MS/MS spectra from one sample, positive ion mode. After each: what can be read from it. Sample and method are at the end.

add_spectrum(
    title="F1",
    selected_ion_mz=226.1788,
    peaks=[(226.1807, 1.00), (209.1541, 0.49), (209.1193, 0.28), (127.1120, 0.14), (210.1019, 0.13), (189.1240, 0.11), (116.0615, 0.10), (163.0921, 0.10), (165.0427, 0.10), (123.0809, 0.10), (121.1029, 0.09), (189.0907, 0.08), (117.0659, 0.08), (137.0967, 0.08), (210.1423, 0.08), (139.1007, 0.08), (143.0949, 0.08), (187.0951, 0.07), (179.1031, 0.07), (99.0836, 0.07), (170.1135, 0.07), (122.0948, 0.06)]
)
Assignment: Ion formula probably C13H24NO2+. Retention time: 2.8 min.

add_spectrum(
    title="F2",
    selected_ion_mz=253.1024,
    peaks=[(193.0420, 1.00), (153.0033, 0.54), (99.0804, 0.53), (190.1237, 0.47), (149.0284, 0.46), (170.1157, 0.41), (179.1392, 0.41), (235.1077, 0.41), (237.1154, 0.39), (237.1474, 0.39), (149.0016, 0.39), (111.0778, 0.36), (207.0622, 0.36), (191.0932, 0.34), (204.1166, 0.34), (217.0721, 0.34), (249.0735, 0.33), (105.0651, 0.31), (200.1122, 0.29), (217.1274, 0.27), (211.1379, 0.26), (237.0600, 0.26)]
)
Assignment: Neutral losses: HCl to 217.1274, C2H6O to 207.0622. Retention time: 2.8 min.

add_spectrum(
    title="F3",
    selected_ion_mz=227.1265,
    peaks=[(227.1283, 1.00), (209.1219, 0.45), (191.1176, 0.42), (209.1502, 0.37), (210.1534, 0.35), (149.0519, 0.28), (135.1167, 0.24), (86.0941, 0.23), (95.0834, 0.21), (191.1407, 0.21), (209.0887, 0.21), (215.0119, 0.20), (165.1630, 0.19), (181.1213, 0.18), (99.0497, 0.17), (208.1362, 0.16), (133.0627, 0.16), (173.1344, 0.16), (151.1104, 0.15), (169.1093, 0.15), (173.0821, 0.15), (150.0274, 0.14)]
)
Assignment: Ion formula C12H19O4+; adduct and structure open. A better scan would help confirm this. Much of the strong signal is not assigned to this ion. Retention time: 2.8 min.

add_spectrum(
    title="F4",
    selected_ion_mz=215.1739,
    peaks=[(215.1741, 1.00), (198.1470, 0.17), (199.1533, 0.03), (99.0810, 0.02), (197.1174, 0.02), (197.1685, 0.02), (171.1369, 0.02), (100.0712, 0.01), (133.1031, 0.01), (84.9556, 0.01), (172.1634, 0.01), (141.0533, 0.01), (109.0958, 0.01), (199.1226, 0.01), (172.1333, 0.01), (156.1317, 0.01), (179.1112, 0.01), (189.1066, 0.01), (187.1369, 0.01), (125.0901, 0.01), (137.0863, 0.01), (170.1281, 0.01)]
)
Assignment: Tentative formulas, best first: C11H23N2O2+ (score 0.76, explains 33%). If right, neutral C11H22N2O2, [M+H]+. If C11H23N2O2+: peaks explained: 198.1470 C11H20NO2+, 172.1333 C9H18NO2+, 171.1369 C10H19O2+, 99.0810 C6H11O+. Neutral losses: NH3 to 198.1470. Retention time: 2.9 min.

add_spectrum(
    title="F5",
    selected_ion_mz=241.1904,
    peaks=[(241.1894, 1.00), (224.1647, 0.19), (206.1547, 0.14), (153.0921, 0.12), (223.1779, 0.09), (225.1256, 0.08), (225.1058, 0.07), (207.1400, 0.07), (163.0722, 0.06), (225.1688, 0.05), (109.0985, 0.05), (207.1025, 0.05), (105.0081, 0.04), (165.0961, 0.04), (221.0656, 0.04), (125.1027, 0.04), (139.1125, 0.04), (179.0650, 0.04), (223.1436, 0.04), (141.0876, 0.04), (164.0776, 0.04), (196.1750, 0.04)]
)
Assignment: Ion formula probably C13H25N2O2+. Retention time: 3.0 min.

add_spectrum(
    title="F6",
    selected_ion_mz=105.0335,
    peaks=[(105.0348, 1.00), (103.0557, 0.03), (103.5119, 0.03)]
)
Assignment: Ion formula C7H5O+; adduct and structure open. Possibly formed in the source. Retention time: 3.4 min.

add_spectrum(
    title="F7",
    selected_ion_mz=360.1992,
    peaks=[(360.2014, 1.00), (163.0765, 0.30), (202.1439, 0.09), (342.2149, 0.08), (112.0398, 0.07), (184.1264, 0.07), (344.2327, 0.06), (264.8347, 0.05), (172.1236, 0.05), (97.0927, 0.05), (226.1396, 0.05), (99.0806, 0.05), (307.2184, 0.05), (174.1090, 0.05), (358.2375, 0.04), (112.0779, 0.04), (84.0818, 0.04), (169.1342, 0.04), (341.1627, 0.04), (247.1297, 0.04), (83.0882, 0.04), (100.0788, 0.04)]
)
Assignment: Low-mass fragments fit 112.0398 C5H6NO2+, 84.0818 C5H10N+. Retention time: 3.5 min.

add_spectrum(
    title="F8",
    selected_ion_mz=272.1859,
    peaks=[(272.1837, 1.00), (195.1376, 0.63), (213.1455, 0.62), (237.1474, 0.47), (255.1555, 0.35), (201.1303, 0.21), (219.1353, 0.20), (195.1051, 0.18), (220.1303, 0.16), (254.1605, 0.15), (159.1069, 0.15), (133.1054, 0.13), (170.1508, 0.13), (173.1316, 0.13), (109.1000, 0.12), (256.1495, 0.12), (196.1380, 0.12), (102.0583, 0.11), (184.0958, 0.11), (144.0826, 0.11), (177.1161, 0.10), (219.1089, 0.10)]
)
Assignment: Ion formula probably C14H26NO4+. Retention time: 3.9 min.

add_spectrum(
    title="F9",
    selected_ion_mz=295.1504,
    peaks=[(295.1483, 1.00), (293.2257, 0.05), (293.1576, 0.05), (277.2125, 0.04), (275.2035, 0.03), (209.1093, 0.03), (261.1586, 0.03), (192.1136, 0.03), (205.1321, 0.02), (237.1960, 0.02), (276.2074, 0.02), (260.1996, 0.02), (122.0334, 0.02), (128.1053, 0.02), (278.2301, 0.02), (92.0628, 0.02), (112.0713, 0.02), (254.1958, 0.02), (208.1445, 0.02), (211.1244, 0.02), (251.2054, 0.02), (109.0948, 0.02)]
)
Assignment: Ion formula probably C14H24NaO5+. This ion alone may not settle the call. Retention time: 4.0 min.

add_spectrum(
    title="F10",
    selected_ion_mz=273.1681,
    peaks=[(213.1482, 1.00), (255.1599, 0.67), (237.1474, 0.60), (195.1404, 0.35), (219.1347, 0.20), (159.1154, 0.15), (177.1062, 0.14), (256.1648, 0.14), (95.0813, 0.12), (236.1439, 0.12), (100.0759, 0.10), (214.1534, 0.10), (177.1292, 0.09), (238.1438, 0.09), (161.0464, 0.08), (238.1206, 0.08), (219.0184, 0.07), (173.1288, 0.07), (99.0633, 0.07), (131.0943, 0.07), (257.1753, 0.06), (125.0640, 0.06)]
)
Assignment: C14H25O5+; most likely C14H24O5 as [M+H]+. No structure assigned. A better scan would help confirm this. (p = 0.72). Retention time: 4.0 min.
Peak assignments: 255.1599 C14H23O4+; 237.1474 C14H21O3+; 213.1482 C12H21O3+; 177.1292 C12H17O+; 159.1154 C12H15+

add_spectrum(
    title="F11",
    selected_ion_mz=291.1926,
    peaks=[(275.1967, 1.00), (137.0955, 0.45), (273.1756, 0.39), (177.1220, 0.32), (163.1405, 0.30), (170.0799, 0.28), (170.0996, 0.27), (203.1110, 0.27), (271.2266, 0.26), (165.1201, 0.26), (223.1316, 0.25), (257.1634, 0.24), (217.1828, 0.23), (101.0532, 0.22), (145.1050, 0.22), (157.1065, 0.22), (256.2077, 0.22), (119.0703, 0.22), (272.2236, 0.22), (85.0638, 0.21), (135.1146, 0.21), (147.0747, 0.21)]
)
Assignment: Ion formula probably C18H27O3+. A better scan would help confirm this. Much of the strong signal is not assigned to this ion. Retention time: 4.4 min.

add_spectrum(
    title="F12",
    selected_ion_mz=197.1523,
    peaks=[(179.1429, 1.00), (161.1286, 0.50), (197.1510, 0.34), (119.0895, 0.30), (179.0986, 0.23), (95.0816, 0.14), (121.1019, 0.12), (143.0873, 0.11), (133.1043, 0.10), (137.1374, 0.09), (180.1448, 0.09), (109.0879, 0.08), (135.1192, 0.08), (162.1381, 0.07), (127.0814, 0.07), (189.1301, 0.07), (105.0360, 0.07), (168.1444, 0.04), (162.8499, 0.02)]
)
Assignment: C12H21O2+; most likely C12H20O2 as [M+H]+. No structure assigned. Retention time: 4.5 min.

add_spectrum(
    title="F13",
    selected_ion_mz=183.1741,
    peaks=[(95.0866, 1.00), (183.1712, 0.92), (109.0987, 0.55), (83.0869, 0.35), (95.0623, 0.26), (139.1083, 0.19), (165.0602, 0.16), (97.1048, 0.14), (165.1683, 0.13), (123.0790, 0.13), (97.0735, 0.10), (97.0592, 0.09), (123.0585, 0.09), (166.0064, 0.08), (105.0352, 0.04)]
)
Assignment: Low-mass fragments fit 95.0866 C7H11+, 83.0869 C6H11+. Retention time: 4.6 min.

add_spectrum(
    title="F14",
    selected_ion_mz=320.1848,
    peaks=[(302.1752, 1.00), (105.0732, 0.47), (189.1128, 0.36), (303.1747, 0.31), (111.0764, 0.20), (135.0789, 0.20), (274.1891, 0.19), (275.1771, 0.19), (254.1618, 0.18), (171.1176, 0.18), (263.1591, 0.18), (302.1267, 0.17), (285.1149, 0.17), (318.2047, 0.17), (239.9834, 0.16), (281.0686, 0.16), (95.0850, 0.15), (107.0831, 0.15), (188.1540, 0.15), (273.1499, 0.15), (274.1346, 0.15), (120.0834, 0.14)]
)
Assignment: Ion formula probably C18H26NO4+. Much of the strong signal is not assigned to this ion. Retention time: 4.8 min.

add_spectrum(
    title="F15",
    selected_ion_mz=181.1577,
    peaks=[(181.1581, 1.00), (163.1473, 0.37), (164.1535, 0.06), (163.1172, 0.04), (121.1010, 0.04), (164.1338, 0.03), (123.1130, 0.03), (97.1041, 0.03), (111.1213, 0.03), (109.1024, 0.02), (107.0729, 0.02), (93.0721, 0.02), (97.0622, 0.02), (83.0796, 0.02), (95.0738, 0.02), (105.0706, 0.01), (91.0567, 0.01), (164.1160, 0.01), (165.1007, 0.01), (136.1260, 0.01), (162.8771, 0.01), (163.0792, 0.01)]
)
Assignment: Ion formula probably C12H21O+. (p = 0.68). Retention time: 4.9 min.
Peak assignments: 181.1581 C12H21O+ (precursor); 163.1473 C12H19+; 121.1010 C9H13+; 109.1024 C8H13+

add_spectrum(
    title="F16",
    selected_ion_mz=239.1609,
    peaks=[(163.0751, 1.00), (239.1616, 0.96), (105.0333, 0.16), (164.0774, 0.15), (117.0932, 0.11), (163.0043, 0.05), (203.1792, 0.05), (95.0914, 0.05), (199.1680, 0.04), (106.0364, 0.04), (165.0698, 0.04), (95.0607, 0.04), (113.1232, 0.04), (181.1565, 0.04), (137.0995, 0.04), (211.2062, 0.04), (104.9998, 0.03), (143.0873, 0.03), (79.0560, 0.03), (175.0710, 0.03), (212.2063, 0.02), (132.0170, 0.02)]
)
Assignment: Ion formula probably C14H23O3+. A better scan would help confirm this. Much of the strong signal is not assigned to this ion. Retention time: 4.9 min.

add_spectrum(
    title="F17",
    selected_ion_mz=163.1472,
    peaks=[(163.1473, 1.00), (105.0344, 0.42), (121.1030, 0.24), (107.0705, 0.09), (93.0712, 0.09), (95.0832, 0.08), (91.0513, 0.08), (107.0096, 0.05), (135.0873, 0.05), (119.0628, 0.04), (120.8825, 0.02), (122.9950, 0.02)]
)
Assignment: Ion formula probably C12H19+. This ion alone may not settle the call. Retention time: 4.9 min.

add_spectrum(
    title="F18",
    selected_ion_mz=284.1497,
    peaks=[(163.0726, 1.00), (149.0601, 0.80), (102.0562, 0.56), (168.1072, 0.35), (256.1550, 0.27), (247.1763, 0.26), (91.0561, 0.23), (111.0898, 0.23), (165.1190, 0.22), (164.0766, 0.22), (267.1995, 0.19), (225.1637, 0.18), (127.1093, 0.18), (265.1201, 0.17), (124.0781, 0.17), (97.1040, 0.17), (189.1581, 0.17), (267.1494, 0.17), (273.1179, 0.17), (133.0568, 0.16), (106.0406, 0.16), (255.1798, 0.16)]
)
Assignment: Neutral losses: CO to 256.1550. Low-mass fragments fit 102.0562 C4H8NO2+. Retention time: 5.0 min.

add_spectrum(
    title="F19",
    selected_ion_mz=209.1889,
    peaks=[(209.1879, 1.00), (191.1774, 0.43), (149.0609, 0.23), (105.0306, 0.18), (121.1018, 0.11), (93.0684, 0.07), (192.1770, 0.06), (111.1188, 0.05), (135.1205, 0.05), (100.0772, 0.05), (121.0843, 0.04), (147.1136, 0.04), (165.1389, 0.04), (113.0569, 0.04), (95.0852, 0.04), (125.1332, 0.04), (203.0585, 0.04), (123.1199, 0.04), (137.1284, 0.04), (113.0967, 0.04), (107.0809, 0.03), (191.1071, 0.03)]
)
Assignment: Ion formula probably C14H25O+. Retention time: 5.3 min.

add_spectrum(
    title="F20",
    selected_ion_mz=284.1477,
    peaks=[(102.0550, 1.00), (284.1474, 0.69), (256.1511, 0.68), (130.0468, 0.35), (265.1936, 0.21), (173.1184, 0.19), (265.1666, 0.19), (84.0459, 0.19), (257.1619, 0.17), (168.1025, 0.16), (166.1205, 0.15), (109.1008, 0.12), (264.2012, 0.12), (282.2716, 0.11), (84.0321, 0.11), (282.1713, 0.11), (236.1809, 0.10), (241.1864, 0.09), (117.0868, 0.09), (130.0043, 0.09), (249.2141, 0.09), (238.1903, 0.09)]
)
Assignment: Low-mass fragments fit 102.0550 C4H8NO2+, 84.0459 C4H6NO+. Possible markers: 84.0459 (glutamate or glutamine fragment). Retention time: 5.5 min.

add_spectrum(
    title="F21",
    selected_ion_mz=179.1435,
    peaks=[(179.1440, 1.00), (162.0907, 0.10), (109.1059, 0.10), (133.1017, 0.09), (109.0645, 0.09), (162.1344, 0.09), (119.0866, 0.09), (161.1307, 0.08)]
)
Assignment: C12H19O+; most likely C12H18O as [M+H]+. No structure assigned. Retention time: 5.5 min.

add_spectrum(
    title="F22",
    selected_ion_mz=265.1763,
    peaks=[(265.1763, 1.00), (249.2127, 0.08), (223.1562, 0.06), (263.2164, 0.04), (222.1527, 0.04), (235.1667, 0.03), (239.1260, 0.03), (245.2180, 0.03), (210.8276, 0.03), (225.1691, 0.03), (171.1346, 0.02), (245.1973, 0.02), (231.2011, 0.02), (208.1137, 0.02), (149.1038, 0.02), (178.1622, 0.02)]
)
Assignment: Ion formula C14H26NaO3+; adduct and structure open. This ion alone may not settle the call. Retention time: 5.9 min.

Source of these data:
Source: Homo sapiens
MS platform: maXis
Sample metadata: method: reverse phase C18, positive ESI, maXis II; material: skin swab; clinical group: deceased; extract: 80% methanol; treatment: decomposition of donor body outdoors
Project: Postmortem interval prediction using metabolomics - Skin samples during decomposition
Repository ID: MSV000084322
